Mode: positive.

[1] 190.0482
190.0469 53
163.0618 138
162.0542 999 C9H8NO2+ (CO lost)
162.0225 55
154.0114 41
145.0479 119
144.0439 627 C9H6NO+ (CH2O2 lost)
139.9937 49
117.0462 59
116.0499 380 C8H6N+ (C2H2O3 lost)
113.0257 81
What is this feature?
[M+H]+ of C10H7NO3, probably Kynurenic acid, O=C(O)c1cc(=O)c2ccccc2[nH]1. Likely class: Quinolines and derivatives. Estimated probability 0.78. Eluted at 70 s.
Candidates for C10H7NO3 [M+H]+, with the chance of each: 0.78 Kynurenic acid, O=C(O)c1cc(=O)c2ccccc2[nH]1; 0.05 8-hydroxy-2-quinolinecarboxylic acid, O=C(O)c1ccc2cccc(O)c2n1; 0.17 something else

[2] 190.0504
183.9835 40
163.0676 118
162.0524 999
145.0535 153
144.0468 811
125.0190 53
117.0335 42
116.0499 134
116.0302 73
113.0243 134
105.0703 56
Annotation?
Neutral losses: C2H2O3 to 116.0499. By mass alone: 116.0499 C8H6N+, 113.0243 C5H5O3+. Formula: undetermined. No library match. Eluted at 73 s.

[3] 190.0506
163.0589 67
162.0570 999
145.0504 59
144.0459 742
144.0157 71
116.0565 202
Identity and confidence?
Best ion formula, uncertain: C10H8NO3+. This scan alone may not settle the call. Eluted at 75 s.

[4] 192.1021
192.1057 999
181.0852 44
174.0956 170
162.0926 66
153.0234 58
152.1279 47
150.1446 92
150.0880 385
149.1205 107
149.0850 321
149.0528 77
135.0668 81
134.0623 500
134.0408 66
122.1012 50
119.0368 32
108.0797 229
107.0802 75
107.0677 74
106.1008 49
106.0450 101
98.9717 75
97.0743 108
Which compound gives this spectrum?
Neutral losses: CH2O to 162.0926. Formula: undetermined. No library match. Eluted at 144 s.

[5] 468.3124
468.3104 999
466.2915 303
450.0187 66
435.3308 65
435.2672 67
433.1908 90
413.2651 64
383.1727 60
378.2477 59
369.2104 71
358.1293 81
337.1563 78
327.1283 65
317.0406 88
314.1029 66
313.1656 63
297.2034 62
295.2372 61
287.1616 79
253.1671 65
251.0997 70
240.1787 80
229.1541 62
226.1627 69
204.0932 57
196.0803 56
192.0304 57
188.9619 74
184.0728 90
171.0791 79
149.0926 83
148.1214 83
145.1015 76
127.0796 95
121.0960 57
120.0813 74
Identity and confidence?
By mass alone: 145.1015 C11H13+, 121.0960 C4H13N2O2+, 120.0813 C8H10N+. Commonly read as 120.0813 (phenylalanine immonium), though other structures fit. Formula: undetermined. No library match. Eluted at 222 s.

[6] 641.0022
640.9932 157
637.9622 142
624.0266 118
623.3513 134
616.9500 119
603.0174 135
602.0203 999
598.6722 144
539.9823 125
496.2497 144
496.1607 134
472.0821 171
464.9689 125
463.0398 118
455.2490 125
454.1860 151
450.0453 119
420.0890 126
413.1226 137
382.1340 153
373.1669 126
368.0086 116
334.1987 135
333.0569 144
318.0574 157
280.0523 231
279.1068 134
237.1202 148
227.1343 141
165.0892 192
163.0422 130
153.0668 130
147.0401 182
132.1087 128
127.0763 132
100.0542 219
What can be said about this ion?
Neutral losses: C6H8O6 to 464.9689. By mass alone: 127.0763 C7H11O2+. Formula: undetermined. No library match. Eluted at 223 s.

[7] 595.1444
592.3439 62
592.2778 63
552.2541 55
543.2240 63
510.2299 51
499.1078 59
482.1924 61
464.2483 53
457.1690 51
449.4752 76
394.1972 58
385.1388 54
360.0601 54
317.1114 77
305.1842 67
303.1302 57
292.0892 82
291.0888 144
290.1614 68
288.0567 85
287.0541 492 C15H11O6+
287.0200 56
279.0604 93
247.0314 64 C5H11O11+
243.0795 54 C18H11O+
205.1548 64
179.0027 71
165.0577 75
163.0384 66 C9H7O3+
149.0504 93
148.0476 135
147.0443 999 C9H7O2+
119.0678 89
119.0304 89
109.1100 72
95.0446 67
What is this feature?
Tentatively Tiliroside, O=C(C=Cc1ccc(O)cc1)OCC1OC(Oc2c(-c3ccc(O)cc3)oc3cc(O)cc(O)c3c2=O)C(O)C(O)C1O or a related isomer (C30H26O13, [M+H]+). Estimated probability 0.52. Eluted at 233 s.
Candidates for C30H26O13 [M+H]+, with the chance of each: 0.12 Tiliroside, O=C(C=Cc1ccc(O)cc1)OCC1OC(Oc2c(-c3ccc(O)cc3)oc3cc(O)cc(O)c3c2=O)C(O)C(O)C1O; 0.88 something else

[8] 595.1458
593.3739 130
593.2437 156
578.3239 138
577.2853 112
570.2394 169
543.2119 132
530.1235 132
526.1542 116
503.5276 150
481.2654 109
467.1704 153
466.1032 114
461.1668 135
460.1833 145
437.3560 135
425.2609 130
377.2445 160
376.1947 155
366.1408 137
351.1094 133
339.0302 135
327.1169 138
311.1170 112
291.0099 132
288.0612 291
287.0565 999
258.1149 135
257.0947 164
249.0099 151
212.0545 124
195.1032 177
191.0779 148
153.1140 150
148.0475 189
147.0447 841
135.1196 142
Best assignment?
Ion formula C30H27O13+; adduct and structure open. Eluted at 237 s.

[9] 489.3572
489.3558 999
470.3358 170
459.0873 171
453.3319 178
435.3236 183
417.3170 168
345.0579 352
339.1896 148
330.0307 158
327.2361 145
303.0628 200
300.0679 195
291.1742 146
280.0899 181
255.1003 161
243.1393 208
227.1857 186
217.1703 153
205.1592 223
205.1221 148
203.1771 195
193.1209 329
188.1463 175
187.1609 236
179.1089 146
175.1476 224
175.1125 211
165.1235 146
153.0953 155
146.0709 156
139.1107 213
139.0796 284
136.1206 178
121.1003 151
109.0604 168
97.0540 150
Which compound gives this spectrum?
Best ion formula, uncertain: C30H49O5+. Much of the strong signal is not assigned to this ion. Eluted at 248 s.

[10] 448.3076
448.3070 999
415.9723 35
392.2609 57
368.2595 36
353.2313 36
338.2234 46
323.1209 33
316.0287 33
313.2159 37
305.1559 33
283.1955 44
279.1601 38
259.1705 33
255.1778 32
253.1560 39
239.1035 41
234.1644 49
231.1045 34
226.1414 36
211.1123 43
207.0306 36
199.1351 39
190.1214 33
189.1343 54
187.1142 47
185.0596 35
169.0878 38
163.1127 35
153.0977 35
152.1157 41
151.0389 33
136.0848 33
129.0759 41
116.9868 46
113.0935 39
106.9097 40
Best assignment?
Best ion formula, uncertain: C26H42NO5+. This scan alone may not settle the call. Eluted at 262 s.

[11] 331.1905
313.1829 212
311.1992 80
290.0863 105
285.1829 67 C19H25O2+ (CH2O2 lost)
285.1505 67 C18H21O3+ (C2H6O lost)
267.1758 129 C19H23O+ (CH2O2 + H2O lost)
257.0070 79
240.1414 75
239.1439 145 C17H19O+ (C3H8O3 lost)
238.1767 112
225.1174 106
223.1521 91
219.0213 91
217.1193 67
215.1230 67
211.1422 95
209.1386 91
203.1050 999 C13H15O2+ (C7H12O2 lost)
195.1183 87 C15H15+ (C5H12O4 lost)
191.1072 94 C12H15O2+ (C8H12O2 lost)
182.1088 86
171.1178 83 C13H15+ (C7H12O4 lost)
171.0791 182 C12H11O+ (C8H16O3 lost)
169.1009 85 C13H13+ (C7H14O4 lost)
163.1456 101
163.0755 77 C10H11O2+ (C10H16O2 lost)
161.0910 87
159.0823 195
157.0970 141
157.0629 182
154.0750 91
145.1035 87
145.0625 165
131.0857 163 C10H11+
117.0601 74
106.0755 102
Identity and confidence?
Ion C20H27O4+, likely [M+H]+ of C20H26O4; structure open. Estimated probability 0.80. Eluted at 276 s.

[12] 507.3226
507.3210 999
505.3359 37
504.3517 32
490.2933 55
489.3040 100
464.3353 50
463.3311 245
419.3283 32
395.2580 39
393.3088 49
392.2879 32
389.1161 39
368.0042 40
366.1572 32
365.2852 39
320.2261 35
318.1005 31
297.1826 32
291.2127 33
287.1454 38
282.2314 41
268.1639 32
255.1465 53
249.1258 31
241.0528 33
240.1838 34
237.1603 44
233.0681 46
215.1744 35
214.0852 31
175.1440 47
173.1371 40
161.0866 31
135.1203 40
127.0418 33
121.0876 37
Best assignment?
Neutral losses: NH3 to 490.2933, CO2 to 463.3311. Formula: undetermined. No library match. Eluted at 276 s.

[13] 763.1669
760.2268 94
750.1191 91
693.9108 90
651.0150 82
610.8887 82
589.1686 107
537.2546 105
497.0615 84
495.2680 87
492.3517 93
482.0168 71
479.1095 169 C29H19O7+
478.1266 293
477.1150 999
453.1094 82 C13H25O17+
439.1448 76
433.2815 92
433.1323 115
425.3157 78
362.0193 81
353.2465 76
353.1429 78
343.1814 85
330.6698 98
295.1669 130
292.1507 81
287.0510 76
285.1788 71
280.0399 81
231.0643 86
209.0187 89
177.1139 98
171.1169 92 C13H15+
151.0450 96
147.0432 520 C9H7O2+
140.0696 97
Identity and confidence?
Best ion formula, uncertain: C32H36NaO20+. Estimated probability 0.54. Eluted at 276 s.

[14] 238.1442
238.1449 113 precursor
179.1256 160
178.1229 999 C11H16NO+ (C2H4O2 lost)
178.0936 50
162.0895 54
149.0803 55
148.0767 63 C9H10NO+ (C4H10O2 lost)
136.1124 201 C9H14N+ (C4H6O3 lost)
121.0893 65
109.0640 87 C7H9O+ (C6H11NO2 lost)
Which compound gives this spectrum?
Ion C13H20NO3+, likely [M+H]+ of C13H19NO3; structure open. This scan alone may not settle the call. Estimated probability 0.83. Eluted at 277 s.

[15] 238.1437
238.1409 88 precursor
179.1273 156
178.1224 999 C11H16NO+ (C2H4O2 lost)
150.1270 52 C10H16N+ (C3H4O3 lost)
148.0765 122 C9H10NO+ (C4H10O2 lost)
137.0954 75 C9H13O+ (C4H7NO2 lost)
136.1118 225 C9H14N+ (C4H6O3 lost)
119.0878 49
109.0689 49
What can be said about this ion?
Ion C13H20NO3+, likely [M+H]+ of C13H19NO3; structure open. Estimated probability 0.84. Eluted at 279 s.

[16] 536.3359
536.3350 72 precursor
518.3095 143
509.1890 55
507.2269 59
485.2794 57
478.2602 77 C22H41NO8P+ (C4H10 lost)
448.9807 73
440.9915 55
409.2793 71
331.2276 64
311.2386 86
303.1295 88
287.1209 59
265.1376 60
254.9981 79
240.0692 57
234.9873 59
232.0282 78
229.1596 64 C16H21O+
226.1046 84
198.1333 65
197.1422 61
185.0711 68
184.0729 999 C5H15NO4P+
179.0714 59 C10H11O3+
159.1118 98
151.0271 62
147.0434 63 C9H7O2+
137.0939 65
137.0591 77 C8H9O2+
133.0673 74
131.0831 56
109.0653 71 C7H9O+
107.0865 90 C8H11+
104.1061 322 C5H14NO+
95.0911 124
Identity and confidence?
Ion C26H51NO8P+, likely [M+H]+ of C26H50NO8P; structure open. Likely class: Glycerophospholipids. This scan alone may not settle the call. Estimated probability 0.77. Eluted at 293 s.

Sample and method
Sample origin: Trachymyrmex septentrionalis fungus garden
Instrument: maXis
Preparation in this study: Fungus gardens extracted with dichloromethane:methanol 2:1; UltiMate 3000 UPLC, Kinetex C18 1.7 um 50x2.1 mm column, maXis Q-TOF, ESI positive.
Material: fungus garden
Method: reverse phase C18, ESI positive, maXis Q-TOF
Extract: dichloromethane-methanol 2:1
Latitude and longitude as deposited: 34.58 N, 78.45 W
Title: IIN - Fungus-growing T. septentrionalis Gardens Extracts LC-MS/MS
Tags: Trachymyrmex septentrionalis, Fungus-growing ants
Accession: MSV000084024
